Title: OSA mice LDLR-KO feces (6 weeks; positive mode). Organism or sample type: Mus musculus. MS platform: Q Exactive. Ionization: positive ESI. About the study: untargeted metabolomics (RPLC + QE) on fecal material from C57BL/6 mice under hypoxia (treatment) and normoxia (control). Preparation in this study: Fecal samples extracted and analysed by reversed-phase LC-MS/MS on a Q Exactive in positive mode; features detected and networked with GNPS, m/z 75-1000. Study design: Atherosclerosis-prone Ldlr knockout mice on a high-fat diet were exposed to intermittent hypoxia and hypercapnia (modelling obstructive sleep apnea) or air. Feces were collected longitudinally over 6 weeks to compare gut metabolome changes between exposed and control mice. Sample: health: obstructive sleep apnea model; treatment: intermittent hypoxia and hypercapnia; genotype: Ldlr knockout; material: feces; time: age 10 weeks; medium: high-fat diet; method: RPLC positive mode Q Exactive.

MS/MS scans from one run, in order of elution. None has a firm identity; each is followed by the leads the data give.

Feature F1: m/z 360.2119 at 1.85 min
moz:215.1391 height:0.209 label:C10H19N2O3+, moz:201.1239 height:0.154 label:C9H17N2O3+, moz:197.1288 height:0.171 label:C10H17N2O2+, moz:184.0371 height:0.134, moz:183.1131 height:0.198 label:C9H15N2O2+, moz:132.1021 height:0.215 label:C6H14NO2+, moz:129.1023 height:0.125 label:C6H13N2O+, moz:127.0867 height:0.062 label:C6H11N2O+, moz:121.0649 height:0.066 label:C8H9O+, moz:120.0809 height:0.080 label:C8H10N+, moz:118.0863 height:0.298 label:C5H12NO2+, moz:102.0550 height:0.094 label:C4H8NO2+, moz:87.0997 height:0.072, moz:86.0965 height:1.000 label:C5H12N+, moz:84.0809 height:0.140 label:C5H10N+, moz:84.0445 height:0.115 label:C4H6NO+, moz:72.0810 height:0.477 label:C4H10N+, moz:70.0654 height:0.178 label:C4H8N+
-> [M+H]+ of C16H29N3O6; a weak lead is Glu-Val-Ile, CCC(C)C(NC(=O)C(NC(=O)C(N)CCC(=O)O)C(C)C)C(=O)O or something close to it. Estimated probability 0.52.
Ranked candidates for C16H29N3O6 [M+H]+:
Glu-Val-Ile, CCC(C)C(NC(=O)C(NC(=O)C(N)CCC(=O)O)C(C)C)C(=O)O: 0.25
Glu-Val-Leu, CC(C)CC(NC(=O)C(NC(=O)C(N)CCC(=O)O)C(C)C)C(=O)O: 0.13
other: 0.62

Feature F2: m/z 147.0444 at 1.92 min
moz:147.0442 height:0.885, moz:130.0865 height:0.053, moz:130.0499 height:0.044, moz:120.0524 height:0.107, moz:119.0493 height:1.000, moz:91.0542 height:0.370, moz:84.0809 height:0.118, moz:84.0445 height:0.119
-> Losses from the precursor: CO to 119.0493. By mass alone: 91.0542 C7H7+, 84.0809 C5H10N+, 84.0445 C4H6NO+. No confident formula. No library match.

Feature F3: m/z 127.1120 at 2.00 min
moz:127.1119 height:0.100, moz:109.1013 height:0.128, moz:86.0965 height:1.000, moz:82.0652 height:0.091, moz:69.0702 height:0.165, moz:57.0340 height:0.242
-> Losses from the precursor: H2O to 109.1013. By mass alone: 109.1013 C8H13+, 86.0965 C5H12N+, 82.0652 C5H8N+, 69.0702 C5H9+, 57.0340 C3H5O+. No confident formula. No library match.

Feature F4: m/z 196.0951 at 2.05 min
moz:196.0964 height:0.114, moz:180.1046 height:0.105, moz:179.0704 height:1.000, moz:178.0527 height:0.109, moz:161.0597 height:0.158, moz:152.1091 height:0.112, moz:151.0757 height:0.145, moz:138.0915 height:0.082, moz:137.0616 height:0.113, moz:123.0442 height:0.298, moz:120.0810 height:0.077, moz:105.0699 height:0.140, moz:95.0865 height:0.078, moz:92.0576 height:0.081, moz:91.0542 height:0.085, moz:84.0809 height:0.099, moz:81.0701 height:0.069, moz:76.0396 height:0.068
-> Best ion formula, uncertain: C8H15NNaO3+. Another ion of the same compound would help confirm this.

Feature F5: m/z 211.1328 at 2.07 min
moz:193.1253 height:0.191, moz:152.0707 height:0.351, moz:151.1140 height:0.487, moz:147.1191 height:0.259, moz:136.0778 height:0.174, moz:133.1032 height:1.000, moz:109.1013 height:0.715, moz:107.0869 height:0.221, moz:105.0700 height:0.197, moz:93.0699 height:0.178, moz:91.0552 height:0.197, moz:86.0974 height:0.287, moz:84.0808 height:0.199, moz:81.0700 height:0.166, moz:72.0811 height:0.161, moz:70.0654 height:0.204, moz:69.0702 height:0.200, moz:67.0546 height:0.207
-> By mass alone: 109.1013 C8H13+, 107.0869 C8H11+, 105.0700 C8H9+, 93.0699 C7H9+, 91.0552 C7H7+, 86.0974 C5H12N+, 81.0700 C6H9+, 72.0811 C4H10N+, 69.0702 C5H9+, 67.0546 C5H7+. No confident formula. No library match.

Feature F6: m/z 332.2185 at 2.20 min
moz:201.1236 height:0.194 label:C9H17N2O3+, moz:174.1322 height:0.098, moz:173.1286 height:1.000 label:C8H17N2O2+, moz:132.1021 height:0.047 label:C6H14NO2+, moz:128.1071 height:0.076 label:C7H14NO+, moz:120.0809 height:0.085 label:C8H10N+, moz:116.0707 height:0.079 label:C5H10NO2+, moz:87.0553 height:0.075 label:C3H7N2O+, moz:86.0965 height:0.409 label:C5H12N+, moz:84.0809 height:0.053 label:C5H10N+, moz:72.0810 height:0.072 label:C4H10N+, moz:70.0654 height:0.053 label:C4H8N+, moz:60.0448 height:0.059 label:C2H6NO+
-> [M+H]+ of C15H29N3O5; a weak lead is Ser-Ile-Leu, CCC(C)C(NC(=O)C(N)CO)C(=O)NC(CC(C)C)C(=O)O or something close to it. Class: Carboxylic acids and derivatives. Estimated probability 0.51.

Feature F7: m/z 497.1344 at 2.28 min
moz:350.1016 height:0.091 label:C12H20N3O7S+, moz:276.0722 height:0.112, moz:275.0692 height:0.828, moz:247.0744 height:0.348, moz:229.0639 height:0.166, moz:189.0330 height:0.407, moz:179.0486 height:0.280, moz:172.0604 height:0.443 label:C7H10NO4+, moz:162.0220 height:0.159 label:C5H8NO3S+, moz:148.0394 height:0.575 label:C8H6NO2+, moz:142.0323 height:0.076 label:C6H8NOS+, moz:130.0501 height:0.993 label:C5H8NO3+, moz:120.0809 height:0.095 label:C8H10N+, moz:86.0965 height:0.235 label:C5H12N+, moz:84.0444 height:0.114 label:C4H6NO+, moz:76.0217 height:1.000 label:C2H6NS+, moz:72.0810 height:0.149 label:C4H10N+, moz:70.0654 height:0.127 label:C4H8N+
-> C20H25N4O9S+; most likely C20H24N4O9S as [M+H]+. No structure assigned. Estimated probability 0.81.
Ranked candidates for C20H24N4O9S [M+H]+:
CC(=O)NC(CCC(=O)NC(CSC(=O)c1ccccc1NC=O)C(=O)NCC(=O)O)C(=O)O (in silico): 0.17
other: 0.83

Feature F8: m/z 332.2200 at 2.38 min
moz:219.1339 height:0.168 label:C9H19N2O4+, moz:201.1237 height:0.261 label:C9H17N2O3+, moz:173.1286 height:0.604 label:C8H17N2O2+, moz:159.1126 height:0.134 label:C7H15N2O2+, moz:146.1176 height:0.096 label:C7H16NO2+, moz:132.1021 height:0.148 label:C6H14NO2+, moz:123.0442 height:0.186 label:C7H7O2+, moz:120.0809 height:0.196 label:C8H10N+, moz:116.0708 height:0.075 label:C5H10NO2+, moz:110.0715 height:0.061 label:C5H8N3+, moz:87.0998 height:0.064, moz:86.0965 height:1.000 label:C5H12N+, moz:85.0285 height:0.067 label:C4H5O2+, moz:84.0809 height:0.153 label:C5H10N+, moz:84.0445 height:0.081 label:C4H6NO+, moz:72.0811 height:0.199 label:C4H10N+, moz:70.0654 height:0.233 label:C4H8N+, moz:60.0448 height:0.079 label:C2H6NO+
-> C15H30N3O5+; most likely C15H29N3O5 as [M+H]+. No structure assigned. Class: Carboxylic acids and derivatives. Estimated probability 0.96.
Ranked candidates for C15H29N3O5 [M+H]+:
Ser-Ile-Ile, CCC(C)C(NC(=O)C(NC(=O)C(N)CO)C(C)CC)C(=O)O: 0.06
Ser-Leu-Leu, CC(C)CC(NC(=O)C(CC(C)C)NC(=O)C(N)CO)C(=O)O: 0.05
Ser-Leu-Ile, CCC(C)C(NC(=O)C(CC(C)C)NC(=O)C(N)CO)C(=O)O: 0.04
other: 0.85
